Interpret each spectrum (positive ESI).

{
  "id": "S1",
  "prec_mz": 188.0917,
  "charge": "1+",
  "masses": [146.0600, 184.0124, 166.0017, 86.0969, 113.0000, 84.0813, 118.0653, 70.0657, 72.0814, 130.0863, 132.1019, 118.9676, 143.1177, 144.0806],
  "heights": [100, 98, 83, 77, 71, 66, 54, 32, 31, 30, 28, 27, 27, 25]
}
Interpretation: Tentative composition C8H14NO4+. This ion alone may not settle the call. tR 0.6 min.

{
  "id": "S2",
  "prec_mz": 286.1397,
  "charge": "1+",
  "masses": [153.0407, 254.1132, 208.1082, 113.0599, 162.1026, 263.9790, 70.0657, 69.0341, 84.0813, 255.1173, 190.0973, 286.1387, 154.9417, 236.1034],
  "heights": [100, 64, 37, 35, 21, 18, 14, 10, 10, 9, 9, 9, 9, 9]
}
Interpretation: Small ions: 162.1026 C9H12N3+, 113.0599 C6H9O2+, 84.0813 C5H10N+, 70.0657 C4H8N+, 69.0341 C4H5O+. tR 0.6 min.

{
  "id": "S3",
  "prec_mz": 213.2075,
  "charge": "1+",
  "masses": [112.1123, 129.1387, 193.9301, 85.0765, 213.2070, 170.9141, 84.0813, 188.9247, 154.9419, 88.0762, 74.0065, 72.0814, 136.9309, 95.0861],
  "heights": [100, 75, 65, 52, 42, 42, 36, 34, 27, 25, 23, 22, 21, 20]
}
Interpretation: Tentative composition C11H25N4+. The call may need more than this one scan. tR 0.8 min.
Annotated peaks: 213.2070 = C11H25N4+ (precursor) | 129.1387 = C7H17N2+ (C4H8N2 lost) | 112.1123 = C7H14N+ (C4H11N3 lost) | 95.0861 = C7H11+ (C4H14N4 lost) | 85.0765 = C4H9N2+ (C7H16N2 lost) | 84.0813 = C5H10N+ (C6H15N3 lost) | 72.0814 = C4H10N+ (C7H15N3 lost)

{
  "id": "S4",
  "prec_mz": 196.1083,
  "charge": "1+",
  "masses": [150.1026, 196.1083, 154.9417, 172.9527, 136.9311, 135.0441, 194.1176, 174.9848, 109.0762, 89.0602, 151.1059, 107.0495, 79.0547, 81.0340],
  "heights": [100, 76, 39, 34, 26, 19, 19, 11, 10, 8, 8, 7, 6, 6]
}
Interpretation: C9H14N3O2+; most likely C9H13N3O2 as [M+H]+. No structure assigned. tR 0.8 min.

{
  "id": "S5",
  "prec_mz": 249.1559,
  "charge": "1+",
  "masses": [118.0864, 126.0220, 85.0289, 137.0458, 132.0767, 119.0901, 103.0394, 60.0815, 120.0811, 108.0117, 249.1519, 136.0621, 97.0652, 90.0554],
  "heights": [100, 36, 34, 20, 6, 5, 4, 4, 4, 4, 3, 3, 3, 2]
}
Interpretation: Small ions: 118.0864 C5H12NO2+, 85.0289 C4H5O2+. tR 0.8 min.

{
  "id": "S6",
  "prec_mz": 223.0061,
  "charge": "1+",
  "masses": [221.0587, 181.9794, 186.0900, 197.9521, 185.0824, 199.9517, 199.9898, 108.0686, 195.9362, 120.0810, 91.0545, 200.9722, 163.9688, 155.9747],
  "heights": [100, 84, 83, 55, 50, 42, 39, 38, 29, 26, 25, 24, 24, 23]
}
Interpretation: Unknown. tR 0.9 min.

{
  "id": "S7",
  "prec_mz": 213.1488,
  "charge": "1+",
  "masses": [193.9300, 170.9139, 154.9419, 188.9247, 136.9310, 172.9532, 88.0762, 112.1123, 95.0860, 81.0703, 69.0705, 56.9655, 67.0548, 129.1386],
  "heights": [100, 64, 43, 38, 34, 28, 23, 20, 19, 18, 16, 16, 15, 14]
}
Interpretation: Small ions: 95.0860 C7H11+, 81.0703 C6H9+, 69.0705 C5H9+, 67.0548 C5H7+. tR 1.2 min.

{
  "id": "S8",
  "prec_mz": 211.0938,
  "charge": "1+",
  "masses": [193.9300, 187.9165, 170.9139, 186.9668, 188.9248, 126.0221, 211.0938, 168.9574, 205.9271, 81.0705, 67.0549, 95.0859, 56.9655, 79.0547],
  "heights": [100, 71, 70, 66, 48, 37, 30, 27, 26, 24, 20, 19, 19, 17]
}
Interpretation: Tentative composition C9H16NaO4+. The call may need more than this one scan. Some main peaks are unassigned, so the spectrum may be mixed. tR 1.3 min.

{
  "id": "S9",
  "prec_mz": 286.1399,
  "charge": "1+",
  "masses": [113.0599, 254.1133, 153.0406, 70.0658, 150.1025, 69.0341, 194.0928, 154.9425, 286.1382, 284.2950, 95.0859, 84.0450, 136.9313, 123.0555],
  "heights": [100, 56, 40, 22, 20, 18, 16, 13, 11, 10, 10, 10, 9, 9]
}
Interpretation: Tentative composition C12H20N3O5+. The call may need more than this one scan. tR 1.3 min.
Annotated peaks: 286.1382 = C12H20N3O5+ (precursor) | 254.1133 = C11H16N3O4+ (CH4O lost) | 194.0928 = C9H12N3O2+ (C3H8O3 lost) | 150.1025 = C8H12N3+ (C4H8O5 lost) | 123.0555 = C6H7N2O+ (C6H13NO4 lost) | 113.0599 = C6H9O2+ (C6H11N3O3 lost) | 95.0859 = C7H11+ (C5H9N3O5 lost) | 84.0450 = C4H6NO+ | 70.0658 = C4H8N+ | 69.0341 = C4H5O+

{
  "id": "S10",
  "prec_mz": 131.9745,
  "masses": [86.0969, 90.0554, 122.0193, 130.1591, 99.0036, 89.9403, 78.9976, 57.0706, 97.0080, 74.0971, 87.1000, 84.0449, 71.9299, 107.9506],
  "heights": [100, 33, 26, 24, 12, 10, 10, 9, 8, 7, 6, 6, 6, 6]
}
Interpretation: Unknown. tR 1.5 min.

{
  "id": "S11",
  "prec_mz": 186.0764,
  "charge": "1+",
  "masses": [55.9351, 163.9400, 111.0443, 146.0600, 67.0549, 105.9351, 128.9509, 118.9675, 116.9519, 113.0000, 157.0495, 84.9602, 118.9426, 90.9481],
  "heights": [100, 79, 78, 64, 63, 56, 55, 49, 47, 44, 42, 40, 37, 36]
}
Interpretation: Tentative composition C8H12NO4+. The call may need more than this one scan. Some main peaks are unassigned, so the spectrum may be mixed. tR 1.6 min.

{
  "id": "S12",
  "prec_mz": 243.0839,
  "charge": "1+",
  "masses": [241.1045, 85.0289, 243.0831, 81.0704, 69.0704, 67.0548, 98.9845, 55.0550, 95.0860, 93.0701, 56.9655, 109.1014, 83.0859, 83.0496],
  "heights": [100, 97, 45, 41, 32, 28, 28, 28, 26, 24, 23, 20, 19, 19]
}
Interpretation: Small ions: 93.0701 C7H9+, 85.0289 C4H5O2+, 83.0859 C6H11+, 83.0496 C5H7O+, 81.0704 C6H9+, 69.0704 C5H9+, 67.0548 C5H7+, 55.0550 C4H7+. tR 1.8 min.

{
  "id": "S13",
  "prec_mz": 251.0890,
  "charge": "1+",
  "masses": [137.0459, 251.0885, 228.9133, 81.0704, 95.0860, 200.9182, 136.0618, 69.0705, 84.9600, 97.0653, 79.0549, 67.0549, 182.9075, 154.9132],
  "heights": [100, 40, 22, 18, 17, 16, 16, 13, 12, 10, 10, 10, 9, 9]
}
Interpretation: Small ions: 97.0653 C6H9O+, 95.0860 C7H11+, 81.0704 C6H9+, 79.0549 C6H7+, 69.0705 C5H9+, 67.0549 C5H7+. tR 1.8 min.

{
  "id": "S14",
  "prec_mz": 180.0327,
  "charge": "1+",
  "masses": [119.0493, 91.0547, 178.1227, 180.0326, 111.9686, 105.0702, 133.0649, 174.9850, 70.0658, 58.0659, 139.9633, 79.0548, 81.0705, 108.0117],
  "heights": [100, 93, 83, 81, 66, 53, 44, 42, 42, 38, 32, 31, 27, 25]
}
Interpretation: Tentative composition C5H10NO4S+. The call may need more than this one scan. Some main peaks are unassigned, so the spectrum may be mixed. tR 1.9 min.

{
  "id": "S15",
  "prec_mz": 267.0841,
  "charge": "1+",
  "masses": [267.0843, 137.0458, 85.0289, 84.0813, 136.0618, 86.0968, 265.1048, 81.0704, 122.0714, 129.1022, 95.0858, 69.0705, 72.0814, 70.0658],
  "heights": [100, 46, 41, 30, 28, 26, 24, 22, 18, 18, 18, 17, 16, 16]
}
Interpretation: Small ions: 122.0714 C6H8N3+, 95.0858 C7H11+, 86.0968 C5H12N+, 85.0289 C4H5O2+, 84.0813 C5H10N+, 81.0704 C6H9+, 72.0814 C4H10N+, 70.0658 C4H8N+, 69.0705 C5H9+. tR 2.0 min.

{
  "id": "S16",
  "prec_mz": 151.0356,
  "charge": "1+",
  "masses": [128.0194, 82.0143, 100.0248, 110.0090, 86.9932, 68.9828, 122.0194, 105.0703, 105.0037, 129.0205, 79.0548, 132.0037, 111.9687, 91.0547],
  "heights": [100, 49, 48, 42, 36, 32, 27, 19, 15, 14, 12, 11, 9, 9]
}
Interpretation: Small ions: 79.0548 C6H7+. tR 2.0 min.

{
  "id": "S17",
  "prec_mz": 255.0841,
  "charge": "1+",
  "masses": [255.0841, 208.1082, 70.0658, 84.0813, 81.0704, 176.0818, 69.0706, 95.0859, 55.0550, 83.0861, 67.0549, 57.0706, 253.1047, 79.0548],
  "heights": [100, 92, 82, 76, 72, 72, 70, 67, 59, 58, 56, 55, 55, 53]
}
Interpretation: Small ions: 95.0859 C7H11+, 84.0813 C5H10N+, 83.0861 C6H11+, 81.0704 C6H9+, 79.0548 C6H7+, 70.0658 C4H8N+, 69.0706 C5H9+, 67.0549 C5H7+, 57.0706 C4H9+, 55.0550 C4H7+. tR 2.0 min.

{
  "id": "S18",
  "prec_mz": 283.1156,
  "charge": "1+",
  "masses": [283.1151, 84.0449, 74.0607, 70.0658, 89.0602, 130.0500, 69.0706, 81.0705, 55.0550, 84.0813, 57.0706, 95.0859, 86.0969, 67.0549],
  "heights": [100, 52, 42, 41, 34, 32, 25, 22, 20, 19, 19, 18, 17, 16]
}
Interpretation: Small ions: 130.0500 C5H8NO3+, 95.0859 C7H11+, 89.0602 C4H9O2+, 86.0969 C5H12N+, 84.0813 C5H10N+, 84.0449 C4H6NO+, 81.0705 C6H9+, 74.0607 C3H8NO+, 70.0658 C4H8N+, 69.0706 C5H9+, 67.0549 C5H7+, 57.0706 C4H9+, 55.0550 C4H7+. tR 2.0 min.

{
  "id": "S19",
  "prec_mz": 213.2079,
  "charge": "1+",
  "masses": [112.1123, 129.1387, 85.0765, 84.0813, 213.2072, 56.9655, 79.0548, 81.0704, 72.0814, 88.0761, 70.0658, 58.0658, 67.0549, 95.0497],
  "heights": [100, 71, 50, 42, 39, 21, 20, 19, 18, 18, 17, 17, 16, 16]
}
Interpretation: Tentative composition C11H25N4+. The call may need more than this one scan. tR 2.1 min.
Annotated peaks: 213.2072 = C11H25N4+ (precursor) | 129.1387 = C7H17N2+ (C4H8N2 lost) | 112.1123 = C7H14N+ (C4H11N3 lost) | 85.0765 = C4H9N2+ (C7H16N2 lost) | 84.0813 = C5H10N+ (C6H15N3 lost) | 81.0704 = C6H9+ (C5H16N4 lost) | 79.0548 = C6H7+ (C5H18N4 lost) | 72.0814 = C4H10N+ (C7H15N3 lost) | 70.0658 = C4H8N+ (C7H17N3 lost) | 67.0549 = C5H7+ (C6H18N4 lost) | 58.0658 = C3H8N+ (C8H17N3 lost)

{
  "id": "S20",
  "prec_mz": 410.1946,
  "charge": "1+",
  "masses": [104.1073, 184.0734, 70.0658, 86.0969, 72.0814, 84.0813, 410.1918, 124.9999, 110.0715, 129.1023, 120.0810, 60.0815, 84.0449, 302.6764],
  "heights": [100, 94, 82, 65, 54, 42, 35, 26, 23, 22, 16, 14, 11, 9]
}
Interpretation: Small ions: 120.0810 C8H10N+, 110.0715 C5H8N3+, 104.1073 C5H14NO+, 86.0969 C5H12N+, 84.0813 C5H10N+, 84.0449 C4H6NO+, 72.0814 C4H10N+, 70.0658 C4H8N+, 60.0815 C3H10N+. tR 2.1 min.

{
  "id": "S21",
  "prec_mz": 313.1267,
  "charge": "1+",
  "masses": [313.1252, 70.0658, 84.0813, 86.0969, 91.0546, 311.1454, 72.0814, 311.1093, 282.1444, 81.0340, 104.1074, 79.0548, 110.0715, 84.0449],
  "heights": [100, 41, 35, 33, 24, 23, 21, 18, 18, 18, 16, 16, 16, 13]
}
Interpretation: Small ions: 110.0715 C5H8N3+, 104.1074 C5H14NO+, 91.0546 C7H7+, 86.0969 C5H12N+, 84.0813 C5H10N+, 84.0449 C4H6NO+, 81.0340 C5H5O+, 79.0548 C6H7+, 72.0814 C4H10N+, 70.0658 C4H8N+. tR 2.2 min.

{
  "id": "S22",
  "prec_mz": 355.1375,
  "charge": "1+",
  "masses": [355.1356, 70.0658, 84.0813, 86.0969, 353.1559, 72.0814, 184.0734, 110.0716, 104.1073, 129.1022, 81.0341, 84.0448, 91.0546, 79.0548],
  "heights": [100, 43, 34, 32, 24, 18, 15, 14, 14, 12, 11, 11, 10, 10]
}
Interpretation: Small ions: 110.0716 C5H8N3+, 104.1073 C5H14NO+, 91.0546 C7H7+, 86.0969 C5H12N+, 84.0813 C5H10N+, 84.0448 C4H6NO+, 81.0341 C5H5O+, 79.0548 C6H7+, 72.0814 C4H10N+, 70.0658 C4H8N+. tR 2.2 min.

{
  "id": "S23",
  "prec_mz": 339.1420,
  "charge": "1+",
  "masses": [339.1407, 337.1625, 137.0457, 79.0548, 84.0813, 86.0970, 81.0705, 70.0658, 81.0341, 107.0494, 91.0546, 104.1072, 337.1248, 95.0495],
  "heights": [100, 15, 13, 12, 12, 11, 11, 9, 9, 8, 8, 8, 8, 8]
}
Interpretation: Small ions: 107.0494 C7H7O+, 104.1072 C5H14NO+, 95.0495 C6H7O+, 91.0546 C7H7+, 86.0970 C5H12N+, 84.0813 C5H10N+, 81.0705 C6H9+, 81.0341 C5H5O+, 79.0548 C6H7+, 70.0658 C4H8N+. tR 2.3 min.

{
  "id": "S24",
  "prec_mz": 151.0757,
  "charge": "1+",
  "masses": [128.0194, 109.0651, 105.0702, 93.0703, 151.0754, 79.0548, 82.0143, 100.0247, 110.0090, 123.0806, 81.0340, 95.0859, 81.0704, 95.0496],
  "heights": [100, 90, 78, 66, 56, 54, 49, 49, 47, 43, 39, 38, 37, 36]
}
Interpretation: Composition C9H11O2+; not identified further. tR 2.3 min.
Annotated peaks: 151.0754 = C9H11O2+ (precursor) | 123.0806 = C8H11O+ (CO lost) | 109.0651 = C7H9O+ (C2H2O lost) | 105.0702 = C8H9+ (CH2O2 lost) | 95.0859 = C7H11+ (C2O2 lost) | 95.0496 = C6H7O+ (C3H4O lost) | 93.0703 = C7H9+ (C2H2O2 lost) | 81.0704 = C6H9+ (C3H2O2 lost) | 81.0340 = C5H5O+ (C4H6O lost) | 79.0548 = C6H7+ (C3H4O2 lost)

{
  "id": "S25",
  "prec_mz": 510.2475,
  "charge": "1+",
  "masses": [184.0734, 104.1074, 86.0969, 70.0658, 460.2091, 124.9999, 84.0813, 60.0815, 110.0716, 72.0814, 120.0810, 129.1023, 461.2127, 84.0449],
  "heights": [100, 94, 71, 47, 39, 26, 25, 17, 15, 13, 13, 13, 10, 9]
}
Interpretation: Small ions: 120.0810 C8H10N+, 110.0716 C5H8N3+, 104.1074 C5H14NO+, 86.0969 C5H12N+, 84.0813 C5H10N+, 84.0449 C4H6NO+, 72.0814 C4H10N+, 70.0658 C4H8N+, 60.0815 C3H10N+. tR 2.3 min.

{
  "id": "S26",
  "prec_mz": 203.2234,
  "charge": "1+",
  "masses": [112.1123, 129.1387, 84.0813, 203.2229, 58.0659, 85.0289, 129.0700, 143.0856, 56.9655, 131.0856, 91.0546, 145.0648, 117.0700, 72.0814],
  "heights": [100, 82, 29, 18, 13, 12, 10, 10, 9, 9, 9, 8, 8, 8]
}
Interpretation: C10H27N4+; most likely C10H26N4 as [M+H]+. No structure assigned. Likely class: Organonitrogen compounds. tR 2.3 min.
Annotated peaks: 203.2229 = C10H27N4+ (precursor) | 129.1387 = C7H17N2+ (C3H10N2 lost) | 91.0546 = C7H7+ (C3H20N4 lost) | 84.0813 = C5H10N+ (C5H17N3 lost) | 72.0814 = C4H10N+ (C6H17N3 lost) | 58.0659 = C3H8N+ (C7H19N3 lost)
Ranked candidates for C10H26N4 [M+H]+: 26% Spermine, NCCCNCCCCNCCCN | 10% Thermospermine, NCCCCNCCCNCCCN | 64% not listed

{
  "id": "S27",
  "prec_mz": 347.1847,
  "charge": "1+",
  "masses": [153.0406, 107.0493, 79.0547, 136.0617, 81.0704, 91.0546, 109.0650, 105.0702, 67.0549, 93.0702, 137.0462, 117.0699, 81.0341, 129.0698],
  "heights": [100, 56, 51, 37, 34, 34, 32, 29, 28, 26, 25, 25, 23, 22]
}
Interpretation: Composition C20H27O5+; not identified further. tR 2.5 min.
Annotated peaks: 129.0698 = C10H9+ | 117.0699 = C9H9+ | 109.0650 = C7H9O+ | 107.0493 = C7H7O+ | 105.0702 = C8H9+ | 93.0702 = C7H9+ | 91.0546 = C7H7+ | 81.0704 = C6H9+ | 81.0341 = C5H5O+ | 79.0547 = C6H7+ | 67.0549 = C5H7+
Ranked candidates for C20H26O5 [M+H]+: 6% 5,6-dihydroxy-14-phenoxytetradeca-7,9,11-trienoic acid, O=C(O)CCCC(O)C(O)C=CC=CC=CCCOc1ccccc1 | 94% not listed

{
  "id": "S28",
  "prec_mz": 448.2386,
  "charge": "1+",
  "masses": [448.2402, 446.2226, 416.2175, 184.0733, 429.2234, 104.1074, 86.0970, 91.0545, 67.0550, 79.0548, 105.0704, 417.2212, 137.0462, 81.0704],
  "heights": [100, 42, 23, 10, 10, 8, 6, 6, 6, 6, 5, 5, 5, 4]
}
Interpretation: Small ions: 137.0462 C5H5N4O+, 105.0704 C8H9+, 104.1074 C5H14NO+, 91.0545 C7H7+, 86.0970 C5H12N+, 81.0704 C6H9+, 79.0548 C6H7+, 67.0550 C5H7+. tR 2.5 min.

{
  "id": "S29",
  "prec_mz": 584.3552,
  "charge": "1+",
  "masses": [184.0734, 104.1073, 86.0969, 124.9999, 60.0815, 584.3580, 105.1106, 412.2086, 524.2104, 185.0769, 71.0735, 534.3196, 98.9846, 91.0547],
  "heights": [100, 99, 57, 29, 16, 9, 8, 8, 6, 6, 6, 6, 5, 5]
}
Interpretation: Small ions: 104.1073 C5H14NO+, 91.0547 C7H7+, 86.0969 C5H12N+, 60.0815 C3H10N+. Formula candidates: C32H51NNaO7+ 0.35. tR 2.5 min.

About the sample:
Species: Mus musculus
Mass spectrometer: Q Exactive
Preparation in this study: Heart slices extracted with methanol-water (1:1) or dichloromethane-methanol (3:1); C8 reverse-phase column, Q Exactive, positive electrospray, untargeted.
Latitude and longitude as deposited: 35.19 N, 97.44 W
Extract: methanol-water (1:1)
Method: C8 column, positive mode, Q Exactive
Material: heart slices
Title: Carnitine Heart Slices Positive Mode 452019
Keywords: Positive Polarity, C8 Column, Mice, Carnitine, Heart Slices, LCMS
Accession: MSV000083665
